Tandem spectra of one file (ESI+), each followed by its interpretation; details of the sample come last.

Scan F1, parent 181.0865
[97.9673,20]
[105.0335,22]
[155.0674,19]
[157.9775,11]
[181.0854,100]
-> Ion formula probably C10H13O3+. RT = 2.0 min

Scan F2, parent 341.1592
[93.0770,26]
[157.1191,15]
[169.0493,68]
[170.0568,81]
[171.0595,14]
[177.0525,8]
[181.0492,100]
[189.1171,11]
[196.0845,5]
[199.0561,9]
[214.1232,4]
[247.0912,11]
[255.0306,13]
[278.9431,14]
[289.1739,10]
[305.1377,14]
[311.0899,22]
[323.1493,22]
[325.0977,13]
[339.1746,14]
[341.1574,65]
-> Mass differences fit H2O to 323.1493, 2 H2O to 305.1377. No confident formula. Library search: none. RT = 3.4 min

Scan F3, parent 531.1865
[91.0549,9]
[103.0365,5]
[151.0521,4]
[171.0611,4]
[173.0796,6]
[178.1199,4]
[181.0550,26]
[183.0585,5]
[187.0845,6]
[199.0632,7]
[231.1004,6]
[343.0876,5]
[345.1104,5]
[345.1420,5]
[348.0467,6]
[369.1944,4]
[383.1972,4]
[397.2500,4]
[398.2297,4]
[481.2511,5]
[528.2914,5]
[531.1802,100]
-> Composition C25H32NaO11+; not identified further. Another ion of the same compound would help confirm this. RT = 3.5 min

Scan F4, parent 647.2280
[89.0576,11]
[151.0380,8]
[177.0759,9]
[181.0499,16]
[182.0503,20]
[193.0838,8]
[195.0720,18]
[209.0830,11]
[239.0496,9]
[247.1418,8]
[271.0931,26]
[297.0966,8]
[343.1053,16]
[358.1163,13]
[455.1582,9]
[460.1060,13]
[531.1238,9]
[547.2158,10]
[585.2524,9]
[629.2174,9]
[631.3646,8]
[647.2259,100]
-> Tentatively COc1cc(C(=O)OCC2OC(OC3CC4(C)COC(C)(C3)C4(O)C=CC(C)=CC(=O)O)C(O)C(O)C2O)cc(OC)c1O or a related isomer (C30H40O14, [M+Na]+). Another ion of the same compound would help confirm this. Estimated probability 0.62. RT = 3.5 min.
Fragment ions: 647.2259: precursor | 629.2174: C30H38NaO13+ (H2O lost) | 297.0966: C14H17O7+ | 271.0931: C14H16NaO4+ | 193.0838: C9H14NaO3+ | 181.0499: C9H9O4+ | 177.0759: C7H13O5+ | 151.0380: C8H7O3+

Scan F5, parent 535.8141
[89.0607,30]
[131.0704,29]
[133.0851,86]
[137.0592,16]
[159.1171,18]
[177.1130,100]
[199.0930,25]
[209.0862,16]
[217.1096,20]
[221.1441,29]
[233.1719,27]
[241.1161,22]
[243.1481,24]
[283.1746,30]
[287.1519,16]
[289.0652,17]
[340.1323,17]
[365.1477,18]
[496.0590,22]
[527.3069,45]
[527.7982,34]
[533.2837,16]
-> Low-mass fragments fit 159.1171 C12H15+, 89.0607 C4H9O2+. Often a marker: 89.0607 (polyethylene glycol unit); isomers are possible. No confident formula. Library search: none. RT = 3.6 min

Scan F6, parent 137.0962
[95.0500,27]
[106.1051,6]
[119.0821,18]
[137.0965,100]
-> Ion C9H13O+, likely [M+H]+ of C9H12O; structure open. Estimated probability 0.78. RT = 3.7 min.
Fragment ions: 137.0965: precursor | 95.0500: C6H7O+ (C3H6 lost)
Possible structures for C9H12O [M+H]+ (probability): 1-Phenyl-1-propanol, CCC(O)c1ccccc1, p=34% | 7,7-dimethylbicyclo[3.1.1]hept-2-en-6-one, CC1(C)C2C=CCC1C2=O, p=4% | none of these, p=62%

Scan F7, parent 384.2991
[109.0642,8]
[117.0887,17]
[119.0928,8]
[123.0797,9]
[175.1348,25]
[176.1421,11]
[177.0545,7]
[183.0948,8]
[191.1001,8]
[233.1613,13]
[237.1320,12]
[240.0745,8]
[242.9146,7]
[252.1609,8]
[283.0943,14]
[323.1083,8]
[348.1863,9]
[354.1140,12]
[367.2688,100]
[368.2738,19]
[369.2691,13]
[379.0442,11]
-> No confident formula. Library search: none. RT = 3.8 min

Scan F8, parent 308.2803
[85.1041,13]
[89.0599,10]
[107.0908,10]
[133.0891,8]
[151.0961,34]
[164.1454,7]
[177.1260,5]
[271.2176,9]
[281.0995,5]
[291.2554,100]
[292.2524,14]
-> Composition C16H38NO4+; not identified further. A better scan would help confirm this. RT = 5.9 min

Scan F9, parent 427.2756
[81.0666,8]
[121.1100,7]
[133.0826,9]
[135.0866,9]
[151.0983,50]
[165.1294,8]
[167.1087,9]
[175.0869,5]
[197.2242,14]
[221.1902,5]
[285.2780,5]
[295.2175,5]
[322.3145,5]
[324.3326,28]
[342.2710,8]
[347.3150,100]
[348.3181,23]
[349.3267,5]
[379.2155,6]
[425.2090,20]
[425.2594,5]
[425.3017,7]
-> Ion formula probably C20H43O7S+. A better scan would help confirm this. Some main peaks are unassigned, so the spectrum may be mixed. RT = 6.7 min

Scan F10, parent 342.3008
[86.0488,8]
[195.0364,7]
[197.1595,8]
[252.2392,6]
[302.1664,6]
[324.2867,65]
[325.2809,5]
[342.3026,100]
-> Ion formula probably C20H40NO3+. A better scan would help confirm this. RT = 7.0 min

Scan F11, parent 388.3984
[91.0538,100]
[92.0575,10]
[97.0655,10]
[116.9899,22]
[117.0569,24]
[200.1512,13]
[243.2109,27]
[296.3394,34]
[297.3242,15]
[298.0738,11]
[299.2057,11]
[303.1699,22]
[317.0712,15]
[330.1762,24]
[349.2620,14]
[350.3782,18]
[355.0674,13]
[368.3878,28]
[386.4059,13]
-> Low-mass fragments fit 97.0655 C6H9O+, 91.0538 C7H7+. Often a marker: 91.0538 (benzyl or tropylium); isomers are possible. No confident formula. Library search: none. RT = 7.1 min

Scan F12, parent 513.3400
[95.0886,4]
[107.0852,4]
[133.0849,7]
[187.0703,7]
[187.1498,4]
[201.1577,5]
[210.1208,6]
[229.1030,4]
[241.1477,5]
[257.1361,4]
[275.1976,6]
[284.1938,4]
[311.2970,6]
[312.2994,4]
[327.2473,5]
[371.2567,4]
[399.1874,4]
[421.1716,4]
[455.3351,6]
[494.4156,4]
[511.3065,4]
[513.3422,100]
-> Low-mass fragments fit 107.0852 C8H11+. No confident formula. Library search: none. RT = 7.5 min

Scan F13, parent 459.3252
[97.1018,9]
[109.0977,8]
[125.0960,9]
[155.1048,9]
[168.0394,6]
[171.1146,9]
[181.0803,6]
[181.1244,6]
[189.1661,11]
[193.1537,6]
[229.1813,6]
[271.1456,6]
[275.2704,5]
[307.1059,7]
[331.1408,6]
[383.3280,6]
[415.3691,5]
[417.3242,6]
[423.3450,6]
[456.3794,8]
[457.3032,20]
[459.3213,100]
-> Low-mass fragments fit 168.0394 C6H6N3O3+, 97.1018 C7H13+. No confident formula. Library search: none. RT = 7.9 min

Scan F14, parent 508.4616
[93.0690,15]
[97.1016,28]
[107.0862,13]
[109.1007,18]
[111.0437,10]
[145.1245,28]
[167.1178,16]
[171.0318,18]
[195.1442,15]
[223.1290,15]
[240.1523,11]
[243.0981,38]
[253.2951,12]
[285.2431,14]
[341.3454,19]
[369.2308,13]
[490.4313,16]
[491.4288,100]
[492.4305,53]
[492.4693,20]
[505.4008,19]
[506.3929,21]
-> Low-mass fragments fit 109.1007 C8H13+, 107.0862 C8H11+, 97.1016 C7H13+. No confident formula. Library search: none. RT = 8.4 min

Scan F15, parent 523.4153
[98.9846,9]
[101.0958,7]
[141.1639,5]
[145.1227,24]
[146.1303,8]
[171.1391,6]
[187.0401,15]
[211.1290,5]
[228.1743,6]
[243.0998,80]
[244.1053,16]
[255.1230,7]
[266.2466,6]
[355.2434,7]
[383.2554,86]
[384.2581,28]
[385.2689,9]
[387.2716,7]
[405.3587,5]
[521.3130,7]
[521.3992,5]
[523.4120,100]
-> Low-mass fragments fit 171.1391 C10H19O2+, 141.1639 C10H21+. No confident formula. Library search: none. RT = 8.5 min

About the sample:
Species: Homo sapiens
Instrument: maXis
Preparation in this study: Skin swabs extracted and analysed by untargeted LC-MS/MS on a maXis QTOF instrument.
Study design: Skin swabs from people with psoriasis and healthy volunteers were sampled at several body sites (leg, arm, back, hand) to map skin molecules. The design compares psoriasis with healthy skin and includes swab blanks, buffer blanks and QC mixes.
Material: skin swab
Clinical group: psoriasis
Project: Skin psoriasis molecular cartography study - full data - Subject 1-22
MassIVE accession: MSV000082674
